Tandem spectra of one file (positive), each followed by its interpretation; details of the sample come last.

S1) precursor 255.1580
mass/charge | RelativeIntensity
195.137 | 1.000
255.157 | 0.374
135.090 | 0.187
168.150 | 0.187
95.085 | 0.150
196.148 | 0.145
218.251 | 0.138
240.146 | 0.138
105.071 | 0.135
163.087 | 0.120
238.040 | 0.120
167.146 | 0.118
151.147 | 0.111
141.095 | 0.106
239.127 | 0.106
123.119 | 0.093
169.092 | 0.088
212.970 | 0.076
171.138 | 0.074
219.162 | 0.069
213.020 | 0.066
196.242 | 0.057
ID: Best ion formula, uncertain: C14H23O4+. A better scan would help confirm this. Confidence 0.77. It comes off at 4.6 min.
Peak assignments: 255.157 C14H23O4+ precursor; 239.127 C13H19O4+; 195.137 C12H19O2+; 171.138 C10H19O2+; 151.147 C11H19+; 105.071 C8H9+; 95.085 C7H11+

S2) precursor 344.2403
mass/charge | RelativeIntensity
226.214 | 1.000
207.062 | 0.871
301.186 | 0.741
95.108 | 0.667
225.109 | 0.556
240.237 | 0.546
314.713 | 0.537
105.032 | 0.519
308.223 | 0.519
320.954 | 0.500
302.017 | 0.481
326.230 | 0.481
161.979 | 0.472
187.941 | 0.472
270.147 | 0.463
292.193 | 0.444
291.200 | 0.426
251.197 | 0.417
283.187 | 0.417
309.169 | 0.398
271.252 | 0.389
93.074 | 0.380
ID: Best ion formula, uncertain: C18H34NO5+. A better scan would help confirm this. Some main peaks are unassigned, so the spectrum may be mixed. It comes off at 4.6 min.

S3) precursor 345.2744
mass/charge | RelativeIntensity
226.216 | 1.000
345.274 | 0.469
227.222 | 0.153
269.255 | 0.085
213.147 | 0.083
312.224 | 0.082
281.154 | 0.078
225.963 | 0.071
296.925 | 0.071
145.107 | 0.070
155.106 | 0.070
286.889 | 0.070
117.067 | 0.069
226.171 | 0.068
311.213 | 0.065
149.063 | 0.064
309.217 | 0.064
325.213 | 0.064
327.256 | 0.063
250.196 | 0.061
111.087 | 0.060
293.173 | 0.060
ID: Ion C18H37N2O4+, likely [M+H]+ of C18H36N2O4; structure open. A better scan would help confirm this. Confidence 0.92. It comes off at 4.7 min.
Peak assignments: 345.274 C18H37N2O4+ precursor; 226.216 C14H28NO+; 213.147 C12H21O3+; 155.106 C9H15O2+
Ranked candidates for C18H36N2O4 [M+H]+: CCCCCCCCCCCC(=O)NCCN(CCO)CC(=O)O (46%); not listed (54%)

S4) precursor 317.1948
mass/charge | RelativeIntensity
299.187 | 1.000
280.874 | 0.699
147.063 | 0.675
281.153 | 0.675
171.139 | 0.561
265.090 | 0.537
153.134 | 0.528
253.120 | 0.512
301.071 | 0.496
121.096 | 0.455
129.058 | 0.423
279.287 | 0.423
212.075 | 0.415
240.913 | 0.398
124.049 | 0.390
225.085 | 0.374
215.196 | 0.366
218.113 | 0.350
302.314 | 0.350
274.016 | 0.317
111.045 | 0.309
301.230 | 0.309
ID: Best ion formula, uncertain: C16H29O6+. A better scan would help confirm this. Some main peaks are unassigned, so the spectrum may be mixed. It comes off at 4.7 min.

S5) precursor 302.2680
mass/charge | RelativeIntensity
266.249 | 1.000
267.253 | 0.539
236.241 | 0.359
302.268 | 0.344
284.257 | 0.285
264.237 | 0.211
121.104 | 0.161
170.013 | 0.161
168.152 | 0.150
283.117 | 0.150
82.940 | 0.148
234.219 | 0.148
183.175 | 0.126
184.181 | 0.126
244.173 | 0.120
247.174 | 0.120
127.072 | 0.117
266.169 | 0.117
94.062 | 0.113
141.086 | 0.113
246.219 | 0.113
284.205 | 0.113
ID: Ion formula C17H36NO3+; adduct and structure open. A better scan would help confirm this. Some main peaks are unassigned, so the spectrum may be mixed. It comes off at 4.7 min.

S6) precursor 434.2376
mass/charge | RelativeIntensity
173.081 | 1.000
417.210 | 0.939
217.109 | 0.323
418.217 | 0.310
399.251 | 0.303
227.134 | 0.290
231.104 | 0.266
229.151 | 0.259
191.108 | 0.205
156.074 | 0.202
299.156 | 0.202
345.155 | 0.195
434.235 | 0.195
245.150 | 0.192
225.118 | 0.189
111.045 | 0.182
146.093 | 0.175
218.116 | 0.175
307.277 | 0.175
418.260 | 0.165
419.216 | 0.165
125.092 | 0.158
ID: Mass differences fit NH3 to 417.210. Fragments with one fitting formula: 111.045 C6H7O2+. It comes off at 4.7 min.

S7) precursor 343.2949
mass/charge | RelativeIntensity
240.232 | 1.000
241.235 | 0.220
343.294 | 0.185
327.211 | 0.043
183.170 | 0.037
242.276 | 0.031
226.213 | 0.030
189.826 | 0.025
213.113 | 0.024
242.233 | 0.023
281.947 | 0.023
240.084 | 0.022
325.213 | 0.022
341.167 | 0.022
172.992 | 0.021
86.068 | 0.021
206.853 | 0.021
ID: Ion formula C19H39N2O3+; adduct and structure open. A better scan would help confirm this. Confidence 0.98. It comes off at 4.7 min.
Peak assignments: 343.294 C19H39N2O3+ precursor; 240.232 C15H30NO+

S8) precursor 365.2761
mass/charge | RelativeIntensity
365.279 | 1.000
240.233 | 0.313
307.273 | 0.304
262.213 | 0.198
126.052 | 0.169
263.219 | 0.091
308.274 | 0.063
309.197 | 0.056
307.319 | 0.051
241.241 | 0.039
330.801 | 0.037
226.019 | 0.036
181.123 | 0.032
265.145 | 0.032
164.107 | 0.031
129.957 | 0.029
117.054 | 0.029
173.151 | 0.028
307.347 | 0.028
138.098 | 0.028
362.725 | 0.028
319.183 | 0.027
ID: Likely Lauramidopropyl betaine, CCCCCCCCCCCC(=O)NCCC[N+](C)(C)CC(=O)[O-] or a close isomer (C19H38N2O3, [M+Na]+). Confidence 0.89. It comes off at 4.7 min.
Peak assignments: 365.279 C19H38N2NaO3+ precursor; 262.213 C15H29NNaO+; 240.233 C15H30NO+; 181.123 C11H17O2+; 164.107 C10H14NO+; 126.052 C4H9NNaO2+; 117.054 C5H9O3+
Ranked candidates for C19H38N2O3 [M+Na]+: Lauramidopropyl betaine, CCCCCCCCCCCC(=O)NCCC[N+](C)(C)CC(=O)[O-] (89%); not listed (11%)

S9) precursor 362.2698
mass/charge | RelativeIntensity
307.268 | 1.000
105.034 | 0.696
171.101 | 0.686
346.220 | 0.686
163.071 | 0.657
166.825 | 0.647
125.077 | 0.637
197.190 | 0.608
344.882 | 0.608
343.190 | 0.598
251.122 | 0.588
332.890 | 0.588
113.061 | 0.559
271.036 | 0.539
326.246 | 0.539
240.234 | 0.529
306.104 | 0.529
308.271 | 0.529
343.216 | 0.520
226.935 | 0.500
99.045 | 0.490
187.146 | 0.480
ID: Best ion formula, uncertain: C22H36NO3+. Some main peaks are unassigned, so the spectrum may be mixed. It comes off at 4.8 min.

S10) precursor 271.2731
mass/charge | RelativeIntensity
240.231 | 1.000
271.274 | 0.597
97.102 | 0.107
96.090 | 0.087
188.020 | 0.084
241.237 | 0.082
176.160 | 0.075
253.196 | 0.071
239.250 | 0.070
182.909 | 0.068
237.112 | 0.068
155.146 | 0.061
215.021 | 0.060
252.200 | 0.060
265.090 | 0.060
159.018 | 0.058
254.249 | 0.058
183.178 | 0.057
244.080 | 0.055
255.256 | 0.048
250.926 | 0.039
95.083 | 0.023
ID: [M+H]+ of C16H34N2O; a weak lead is putrescine-C12:0, CCCCCCCCCCCC(=O)NCCCCN or something close to it. Confidence 0.53. It comes off at 4.8 min.
Peak assignments: 271.274 C16H35N2O+ precursor; 254.249 C16H32NO+; 240.231 C15H30NO+; 239.250 C15H31N2+; 97.102 C7H13+

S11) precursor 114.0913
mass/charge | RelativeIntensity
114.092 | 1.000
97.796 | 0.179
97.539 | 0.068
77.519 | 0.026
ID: Ion formula C6H12NO+; adduct and structure open. A better scan would help confirm this. It comes off at 4.8 min.

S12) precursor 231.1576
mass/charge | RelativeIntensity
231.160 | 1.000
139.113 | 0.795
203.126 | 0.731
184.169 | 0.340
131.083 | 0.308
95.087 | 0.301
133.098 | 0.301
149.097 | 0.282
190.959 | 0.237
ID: Best ion formula, uncertain: C12H23O4+. A better scan would help confirm this. It comes off at 4.8 min.

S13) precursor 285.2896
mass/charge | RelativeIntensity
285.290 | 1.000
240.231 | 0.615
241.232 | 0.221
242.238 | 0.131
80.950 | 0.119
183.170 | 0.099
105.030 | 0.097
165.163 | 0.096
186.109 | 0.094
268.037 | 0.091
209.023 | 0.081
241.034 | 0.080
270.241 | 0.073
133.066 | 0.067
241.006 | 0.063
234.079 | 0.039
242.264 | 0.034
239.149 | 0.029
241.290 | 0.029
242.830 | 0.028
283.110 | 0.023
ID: Ion formula C17H37N2O+; adduct and structure open. A better scan would help confirm this. It comes off at 4.9 min.

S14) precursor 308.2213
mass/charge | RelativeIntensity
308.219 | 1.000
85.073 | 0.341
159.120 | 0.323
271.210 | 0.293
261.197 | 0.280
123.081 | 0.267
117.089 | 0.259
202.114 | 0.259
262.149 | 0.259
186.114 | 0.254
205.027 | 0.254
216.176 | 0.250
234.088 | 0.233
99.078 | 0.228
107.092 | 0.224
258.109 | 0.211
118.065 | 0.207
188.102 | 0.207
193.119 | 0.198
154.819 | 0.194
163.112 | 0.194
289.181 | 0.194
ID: Best ion formula, uncertain: C18H30NO3+. A better scan would help confirm this. Some main peaks are unassigned, so the spectrum may be mixed. It comes off at 4.9 min.

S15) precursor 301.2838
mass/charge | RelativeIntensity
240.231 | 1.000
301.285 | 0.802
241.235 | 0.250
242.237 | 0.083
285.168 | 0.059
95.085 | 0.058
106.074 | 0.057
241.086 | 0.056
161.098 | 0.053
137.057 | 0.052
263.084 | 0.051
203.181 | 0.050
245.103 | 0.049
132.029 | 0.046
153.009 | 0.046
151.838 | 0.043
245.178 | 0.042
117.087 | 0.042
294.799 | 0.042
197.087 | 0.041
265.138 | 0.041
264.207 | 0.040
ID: Best ion formula, uncertain: C17H37N2O2+. Confidence 0.58. It comes off at 4.9 min.
Peak assignments: 301.285 C17H37N2O2+ precursor; 240.231 C15H30NO+; 95.085 C7H11+
Ranked candidates: lauramidopropyl dimethylamine oxide, CCCCCCCCCCCC(=O)NCCC[N+](C)(C)[O-] as [M+H]+ (27%); N-[3-(2-hydroxyethylamino)propyl]dodecanamide, CCCCCCCCCCCC(=O)NCCCNCCO as [M+H]+ (4%); N-[3-(2-aminoethoxy)propyl]dodecanamide, CCCCCCCCCCCC(=O)NCCCOCCN as [M+H]+ (3%); 3-(dodecanoylamino)propyl-hydroxy-dimethylazanium, CCCCCCCCCCCC(=O)NCCC[N+](C)(C)O as [M]+ (3%); not listed (63%)

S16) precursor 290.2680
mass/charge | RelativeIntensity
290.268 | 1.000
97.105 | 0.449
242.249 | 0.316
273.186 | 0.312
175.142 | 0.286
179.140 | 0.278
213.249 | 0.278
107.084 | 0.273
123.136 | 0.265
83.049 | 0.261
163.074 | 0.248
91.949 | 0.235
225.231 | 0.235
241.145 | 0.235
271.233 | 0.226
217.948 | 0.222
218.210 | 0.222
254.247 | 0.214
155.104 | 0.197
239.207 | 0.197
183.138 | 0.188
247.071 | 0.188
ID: Best ion formula, uncertain: C16H36NO3+. A better scan would help confirm this. Some main peaks are unassigned, so the spectrum may be mixed. It comes off at 4.9 min.

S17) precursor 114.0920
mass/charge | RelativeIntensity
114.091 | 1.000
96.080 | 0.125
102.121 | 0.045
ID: Ion C6H12NO+, likely [M+H]+ of C6H11NO; structure open. A better scan would help confirm this. Confidence 0.85. It comes off at 4.9 min.
Peak assignments: 114.091 C6H12NO+ precursor; 96.080 C6H10N+
Ranked candidates for C6H11NO [M+H]+: 5-imino-3-methylpentan-2-one, CC(=O)C(C)CC=N (14%); 5-amino-3-methylidenepent-4-en-2-ol, C=C(C=CN)C(C)O (5%); not listed (81%)

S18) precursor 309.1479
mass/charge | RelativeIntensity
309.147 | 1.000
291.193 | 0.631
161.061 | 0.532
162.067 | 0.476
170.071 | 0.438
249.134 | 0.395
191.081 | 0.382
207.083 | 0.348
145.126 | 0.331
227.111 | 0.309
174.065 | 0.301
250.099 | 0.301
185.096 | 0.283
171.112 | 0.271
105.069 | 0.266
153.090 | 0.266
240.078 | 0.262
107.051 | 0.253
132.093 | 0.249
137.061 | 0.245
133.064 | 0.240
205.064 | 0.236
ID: Best ion formula, uncertain: C20H21O3+. A better scan would help confirm this. Some main peaks are unassigned, so the spectrum may be mixed. It comes off at 4.9 min.

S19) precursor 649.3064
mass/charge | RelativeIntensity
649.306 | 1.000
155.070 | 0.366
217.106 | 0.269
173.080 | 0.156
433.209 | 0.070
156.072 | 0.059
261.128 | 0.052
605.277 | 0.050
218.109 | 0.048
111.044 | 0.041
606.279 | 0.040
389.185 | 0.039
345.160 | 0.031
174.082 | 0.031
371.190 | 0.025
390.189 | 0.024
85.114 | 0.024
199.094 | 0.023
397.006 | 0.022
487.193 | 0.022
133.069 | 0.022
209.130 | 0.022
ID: Best ion formula, uncertain: C30H49O15+. Confidence 0.66. It comes off at 5.0 min.
Peak assignments: 649.306 C30H49O15+ precursor; 605.277 C28H45O14+; 433.209 C20H33O10+; 371.190 C15H31O10+; 345.160 C27H21+; 261.128 C19H17O+; 217.106 C10H17O5+; 199.094 C10H15O4+; 173.080 C8H13O4+; 155.070 C8H11O3+; 111.044 C6H7O2+
Ranked candidates for C30H48O15 [M+H]+: O=C1CCCCC(=O)OCCOCCOC(=O)CCCCC(=O)OCCOCCOC(=O)CCCCC(=O)OCCOCCO1 (in silico) (22%); not listed (78%)

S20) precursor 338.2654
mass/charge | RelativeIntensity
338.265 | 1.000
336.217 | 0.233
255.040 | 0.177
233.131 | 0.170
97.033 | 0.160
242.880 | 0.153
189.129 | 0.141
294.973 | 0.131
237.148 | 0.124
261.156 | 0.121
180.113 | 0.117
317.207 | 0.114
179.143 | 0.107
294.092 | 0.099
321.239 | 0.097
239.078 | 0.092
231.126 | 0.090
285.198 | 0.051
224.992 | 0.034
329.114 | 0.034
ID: Best ion formula, uncertain: C18H37NNaO3+. Another ion of the same compound would help confirm this. It comes off at 5.0 min.

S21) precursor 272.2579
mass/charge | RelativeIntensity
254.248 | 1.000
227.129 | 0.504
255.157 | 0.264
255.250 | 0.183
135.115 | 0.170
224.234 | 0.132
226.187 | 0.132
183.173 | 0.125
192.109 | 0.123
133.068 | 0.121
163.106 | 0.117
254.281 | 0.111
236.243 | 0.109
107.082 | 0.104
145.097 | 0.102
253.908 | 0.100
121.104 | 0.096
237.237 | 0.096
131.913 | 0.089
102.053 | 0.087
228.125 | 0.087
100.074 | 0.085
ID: Ion formula C16H34NO2+; adduct and structure open. Some main peaks are unassigned, so the spectrum may be mixed. It comes off at 5.1 min.

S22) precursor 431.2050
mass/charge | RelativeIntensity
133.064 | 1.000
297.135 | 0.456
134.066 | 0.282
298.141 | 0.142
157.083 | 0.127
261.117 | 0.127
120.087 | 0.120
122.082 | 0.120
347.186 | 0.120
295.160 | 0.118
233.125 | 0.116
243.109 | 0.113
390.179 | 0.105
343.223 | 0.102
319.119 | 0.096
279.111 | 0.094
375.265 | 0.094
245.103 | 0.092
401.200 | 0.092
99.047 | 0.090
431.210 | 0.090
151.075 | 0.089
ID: Best ion formula, uncertain: C24H31O7+. A better scan would help confirm this. Confidence 0.78. It comes off at 5.1 min.
Peak assignments: 431.210 C24H31O7+ precursor; 347.186 C20H27O5+; 319.119 C17H19O6+; 297.135 C15H21O6+; 245.103 C11H17O6+; 151.075 C9H11O2+; 133.064 C9H9O+

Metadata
Source: Homo sapiens
Instrument: maXis
Study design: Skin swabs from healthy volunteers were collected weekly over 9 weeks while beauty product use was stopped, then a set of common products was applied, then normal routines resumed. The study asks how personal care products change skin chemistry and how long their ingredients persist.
Clinical group: healthy
Time: week 8.5
Treatment: personal products resumed
Method: C18 positive ESI, maXis Q-TOF
Material: skin swab, Face
Data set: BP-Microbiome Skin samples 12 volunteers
